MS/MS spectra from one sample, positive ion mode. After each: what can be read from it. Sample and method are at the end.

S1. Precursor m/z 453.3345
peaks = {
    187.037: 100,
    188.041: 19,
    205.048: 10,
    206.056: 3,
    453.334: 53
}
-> Tentative composition C28H46NaO3+. Estimated probability 0.58. It comes off at 10.3 min.
Annotated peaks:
- 453.334 C28H46NaO3+ (precursor)
- 187.037 C9H8NaO3+
Chance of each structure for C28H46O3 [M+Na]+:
- Cc1c(O)cc2c(c1C=O)OC(C)(CCCC(C)CCCC(C)CCCC(C)C)CC2 (11%)
- Cc1cc(O)c(C=O)c2c1OC(C)(CCCC(C)CCCC(C)CCCC(C)C)CC2 (10%)
- CC(=O)c1c(O)ccc2c1OC(C)(CCCC(C)CCCC(C)CCCC(C)C)CC2 (6%)
- CC(=O)c1cc2c(cc1O)OC(C)(CCCC(C)CCCC(C)CCCC(C)C)CC2 (4%)
- other (69%)

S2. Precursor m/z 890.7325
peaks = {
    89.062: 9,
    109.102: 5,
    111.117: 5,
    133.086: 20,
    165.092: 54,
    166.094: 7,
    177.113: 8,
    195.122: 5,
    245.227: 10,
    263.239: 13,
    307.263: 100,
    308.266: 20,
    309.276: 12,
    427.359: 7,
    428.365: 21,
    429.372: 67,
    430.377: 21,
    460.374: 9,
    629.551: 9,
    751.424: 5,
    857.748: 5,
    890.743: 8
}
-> Fragments with one fitting formula: 165.092 C10H13O2+, 111.117 C8H15+, 109.102 C8H13+. Formula: undetermined. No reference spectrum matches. It comes off at 10.0 min.

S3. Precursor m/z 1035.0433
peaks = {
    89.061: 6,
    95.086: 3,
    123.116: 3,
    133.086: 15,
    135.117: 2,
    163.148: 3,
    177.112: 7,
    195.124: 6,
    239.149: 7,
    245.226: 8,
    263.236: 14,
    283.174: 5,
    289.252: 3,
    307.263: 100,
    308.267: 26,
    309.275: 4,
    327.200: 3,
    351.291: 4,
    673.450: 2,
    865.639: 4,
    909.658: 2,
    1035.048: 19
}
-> Fragments with one fitting formula: 89.061 C4H9O2+. Formula: undetermined. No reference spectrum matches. It comes off at 10.2 min.

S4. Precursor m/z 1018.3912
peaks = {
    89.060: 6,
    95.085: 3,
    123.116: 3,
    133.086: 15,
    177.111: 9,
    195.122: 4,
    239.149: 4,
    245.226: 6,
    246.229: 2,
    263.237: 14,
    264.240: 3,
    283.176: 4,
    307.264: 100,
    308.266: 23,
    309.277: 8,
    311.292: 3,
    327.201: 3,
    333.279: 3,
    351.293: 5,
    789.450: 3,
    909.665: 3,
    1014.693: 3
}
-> Fragments with one fitting formula: 89.060 C4H9O2+. Formula: undetermined. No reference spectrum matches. It comes off at 10.1 min.

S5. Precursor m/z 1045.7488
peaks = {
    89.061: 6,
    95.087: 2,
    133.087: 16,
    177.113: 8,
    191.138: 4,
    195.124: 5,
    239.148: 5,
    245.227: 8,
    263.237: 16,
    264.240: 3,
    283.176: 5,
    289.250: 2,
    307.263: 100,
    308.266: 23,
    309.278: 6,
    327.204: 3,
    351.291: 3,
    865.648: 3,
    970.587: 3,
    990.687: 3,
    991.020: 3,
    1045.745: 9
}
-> Fragments with one fitting formula: 89.061 C4H9O2+. Formula: undetermined. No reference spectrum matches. It comes off at 10.0 min.

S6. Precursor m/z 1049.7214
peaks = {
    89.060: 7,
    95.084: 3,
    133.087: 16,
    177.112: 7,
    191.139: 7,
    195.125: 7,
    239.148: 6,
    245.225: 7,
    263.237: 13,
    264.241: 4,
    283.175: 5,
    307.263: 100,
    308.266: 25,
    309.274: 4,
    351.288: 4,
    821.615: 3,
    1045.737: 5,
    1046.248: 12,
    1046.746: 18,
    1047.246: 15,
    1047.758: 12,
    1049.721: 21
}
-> Fragments with one fitting formula: 89.060 C4H9O2+. Formula: undetermined. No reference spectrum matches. It comes off at 10.0 min.

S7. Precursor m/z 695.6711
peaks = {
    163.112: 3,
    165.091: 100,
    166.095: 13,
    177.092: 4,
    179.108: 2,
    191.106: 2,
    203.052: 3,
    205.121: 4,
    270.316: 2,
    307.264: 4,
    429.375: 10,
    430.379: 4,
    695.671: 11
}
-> Formula candidates: C48H87O2+ (51% of fragment height). The first would be C48H86O2 as [M+H]+. Assuming C48H87O2+: main product ions: 429.375 C29H49O2+, 165.091 C10H13O2+. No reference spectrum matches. It comes off at 9.9 min.

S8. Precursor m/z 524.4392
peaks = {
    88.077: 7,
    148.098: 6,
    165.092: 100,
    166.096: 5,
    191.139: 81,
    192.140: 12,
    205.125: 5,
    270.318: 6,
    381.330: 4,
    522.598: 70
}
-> Fragments with one fitting formula: 148.098 C6H14NO3+, 88.077 C4H10NO+. Formula: undetermined. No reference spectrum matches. It comes off at 9.9 min.

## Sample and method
Source given for the study: food metagenome
Instrument: maXis
This injection: method: C18 reverse phase, positive ESI, maXis Impact HD; extract: ethanol-water; material: beverage
Project: GFOP - Food - Plate1-26;28
Keywords: Food, Global FoodOmics, GFOP, Beverage
